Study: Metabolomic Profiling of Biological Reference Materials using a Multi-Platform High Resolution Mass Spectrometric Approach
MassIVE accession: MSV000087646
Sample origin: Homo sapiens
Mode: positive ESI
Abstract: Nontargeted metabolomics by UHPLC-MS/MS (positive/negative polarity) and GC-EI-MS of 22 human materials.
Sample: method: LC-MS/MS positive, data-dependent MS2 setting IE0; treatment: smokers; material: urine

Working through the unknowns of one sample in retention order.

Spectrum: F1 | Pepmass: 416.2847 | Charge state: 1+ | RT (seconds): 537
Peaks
416.2844[18] [C18H42NO9+ (precursor)] 371.2270[67] [C16H35O9+ (C2H7N lost)] 327.2007[6] [C14H31O8+ (C4H11NO lost)] 283.1746[7] [C12H27O7+ (C6H15NO2 lost)] 221.1380[7] [C10H21O5+ (C8H21NO4 lost)] 177.1120[40] [C8H17O4+] 133.0858[100] [C6H13O3+] 89.0596[97] [C4H9O2+]
END
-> Likely formula C18H38O9 ([M+NH4]+, ion C18H42NO9+). Class: Organooxygen compounds. Confidence 0.84.
Possible structures for C18H38O9 [M+NH4]+ (probability): 0.41 3,6,9,12,15,18,21,24-octaoxahexacosan-1-ol, CCOCCOCCOCCOCCOCCOCCOCCOCCO | 0.59 something else

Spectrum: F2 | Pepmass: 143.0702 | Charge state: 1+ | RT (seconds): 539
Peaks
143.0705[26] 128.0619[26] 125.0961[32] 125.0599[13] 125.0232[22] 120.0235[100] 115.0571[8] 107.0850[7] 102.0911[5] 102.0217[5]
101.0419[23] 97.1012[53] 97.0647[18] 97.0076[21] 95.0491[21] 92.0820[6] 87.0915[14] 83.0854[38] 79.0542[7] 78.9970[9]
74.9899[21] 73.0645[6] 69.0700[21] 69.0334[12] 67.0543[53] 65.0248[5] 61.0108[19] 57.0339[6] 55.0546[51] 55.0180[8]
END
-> Tentative composition C7H11O3+.

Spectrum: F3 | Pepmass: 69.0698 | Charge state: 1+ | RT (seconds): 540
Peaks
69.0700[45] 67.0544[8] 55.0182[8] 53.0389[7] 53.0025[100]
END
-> Tentative composition C5H9+.

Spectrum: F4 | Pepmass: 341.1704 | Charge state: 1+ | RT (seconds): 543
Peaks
341.1704[100] [C16H25N2O6+ (precursor)] 282.0969[41] [C13H16NO6+ (C3H9N lost)] 264.0861[8] [C13H14NO5+ (C3H11NO lost)] 238.1071[14] [C12H16NO4+ (C4H9NO2 lost)] 180.0653[13] [C9H10NO3+ (C7H15NO3 lost)] 165.0546[2] [C9H9O3+ (C7H16N2O3 lost)] 162.0548[10] [C9H8NO2+ (C7H17NO4 lost)] 144.1020[4] [C7H14NO2+ (C9H11NO4 lost)] 136.0756[35] [C8H10NO+] 85.0283[13] [C4H5O2+]
60.0810[14] [C3H10N+]
END
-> Tentative composition C16H25N2O6+. Confidence 0.66.

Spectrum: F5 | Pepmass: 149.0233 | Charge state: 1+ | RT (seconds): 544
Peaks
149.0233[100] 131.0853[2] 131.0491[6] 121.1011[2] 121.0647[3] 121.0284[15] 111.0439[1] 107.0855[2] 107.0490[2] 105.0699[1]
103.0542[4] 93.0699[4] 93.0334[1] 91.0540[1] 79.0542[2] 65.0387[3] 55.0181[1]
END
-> Composition C8H5O3+; not identified further.

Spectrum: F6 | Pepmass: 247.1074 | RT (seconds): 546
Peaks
136.0757[100] [C8H10NO+ (piece *NC(=O)Cc1ccccc1)] 130.0499[5] [C5H8NO3+ (piece *C(CCC(N)=O)C(=O)O)] 129.0658[14] [C5H9N2O2+ (C8H6O lost)] 101.0709[7] [C4H9N2O+ (C9H6O2 lost)] 91.0541[20] [C7H7+ benzyl/tropylium] 84.0443[45] [C4H6NO+ (C9H9NO2 lost)] 83.0603[8] [C4H7N2+ (C9H8O3 lost)]
END
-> [M+H-H2O]+ of C13H16N2O4, probably Phenylacetylglutamine, NC(=O)CCC(NC(=O)Cc1ccccc1)C(=O)O. Class: Carboxylic acids and derivatives. Confidence 0.88.
Possible structures (probability): 0.88 Phenylacetylglutamine, NC(=O)CCC(NC(=O)Cc1ccccc1)C(=O)O as [M+H-H2O]+ | 0.07 Antineoplaston A10, O=C1CCC(NC(=O)Cc2ccccc2)C(=O)N1 as [M+H]+ | 0.05 something else

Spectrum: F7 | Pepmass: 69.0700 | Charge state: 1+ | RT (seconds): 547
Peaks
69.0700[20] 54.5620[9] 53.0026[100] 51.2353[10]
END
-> Tentative composition C5H9+. This scan alone may not settle the call.

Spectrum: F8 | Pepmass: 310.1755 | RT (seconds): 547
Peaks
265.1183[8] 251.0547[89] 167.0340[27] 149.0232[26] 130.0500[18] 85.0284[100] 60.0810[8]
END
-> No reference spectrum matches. No formula scored well. By mass alone: 130.0500 C5H8NO3+, 85.0284 C4H5O2+, 60.0810 C3H10N+. Possible markers: 85.0284 (the acylcarnitine marker).

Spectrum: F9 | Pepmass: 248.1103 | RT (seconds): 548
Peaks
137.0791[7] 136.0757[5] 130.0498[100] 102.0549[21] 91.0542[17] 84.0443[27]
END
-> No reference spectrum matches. Formula candidates: C8H19NNaO6+ 0.37. By mass alone: 136.0757 C8H10NO+, 91.0542 C7H7+, 84.0443 C4H6NO+. Possible markers: 91.0542 (benzyl or tropylium), 84.0443 (glutamate or glutamine fragment).

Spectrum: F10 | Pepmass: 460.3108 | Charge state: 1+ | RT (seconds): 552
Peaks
460.3113[20] [C20H46NO10+ (precursor)] 415.2531[46] [C18H39O10+ (C2H7N lost)] 371.2271[5] [C16H35O9+ (C4H11NO lost)] 283.1754[4] [C12H27O7+ (C8H19NO3 lost)] 221.1383[6] [C10H21O5+] 177.1120[37] [C8H17O4+] 133.0859[100] [C6H13O3+] 89.0596[94] [C4H9O2+] 87.0441[4] [C4H7O2+]
END
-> [M+NH4]+ of C20H42O10; best candidate, uncertain: PEG-10EO, CCOCCOCCOCCOCCOCCOCCOCCOCCOCCO. Class: Organooxygen compounds. Confidence 0.55.
Possible structures for C20H42O10 [M+NH4]+ (probability): 0.55 PEG-10EO, CCOCCOCCOCCOCCOCCOCCOCCOCCOCCO | 0.45 something else

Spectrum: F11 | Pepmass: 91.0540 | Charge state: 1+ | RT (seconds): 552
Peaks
91.0540[100] [C7H7+ (precursor)] 65.0387[12] [C5H5+ (C2H2 lost)] 53.0025[5] 50.0155[61] [C4H2+•]
END
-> Tentative composition C7H7+. This scan alone may not settle the call. Confidence 0.74.

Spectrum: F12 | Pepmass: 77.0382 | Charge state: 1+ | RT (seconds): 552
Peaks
77.0385[46] [C6H5+ (precursor)] 53.0389[34] 51.0233[100] [C4H3+ (C2H2 lost)] 50.0155[28] [C4H2+•]
END
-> Tentative composition C6H5+. Confidence 0.67.
Possible structures for C6H6O [M+H-H2O]+ (probability): 0.39 Phenol, Oc1ccccc1 | 0.61 something else

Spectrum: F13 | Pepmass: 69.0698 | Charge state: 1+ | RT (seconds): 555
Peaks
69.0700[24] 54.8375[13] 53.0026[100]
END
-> Tentative composition C5H9+. This scan alone may not settle the call.

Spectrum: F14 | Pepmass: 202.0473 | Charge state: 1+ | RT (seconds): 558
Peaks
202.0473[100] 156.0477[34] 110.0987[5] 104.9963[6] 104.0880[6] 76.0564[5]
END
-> Composition C9H9NNaO3+; not identified further. Another ion of the same compound would help confirm this.

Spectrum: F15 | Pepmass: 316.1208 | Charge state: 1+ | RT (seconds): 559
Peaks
316.1212[100] [C14H22NO5S+ (precursor)] 299.1001[11] 257.0475[33] [C11H13O5S+ (C3H9N lost)] 227.0547[12] 209.0443[93] [C10H9O5+ (C4H13NS lost)] 195.1492[10] 173.0265[7] [C7H9O3S+ (C7H13NO2 lost)] 152.0798[5] 144.1021[5] [C7H14NO2+ (C7H8O3S lost)] 125.0233[24] [C6H5O3+ (C8H17NO2S lost)]
109.1010[6] [C8H13+] 85.0284[43] [C4H5O2+] 60.0810[9] [C3H10N+]
END
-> Likely formula C14H22NO5S ([M]+, ion C14H22NO5S+). Confidence 0.84.
Possible structures for C14H22NO5S [M]+ (probability): 0.18 CSCc1ccc(C(=O)OC(CC(=O)O)C[N+](C)(C)C)o1 (in silico) | 0.82 something else
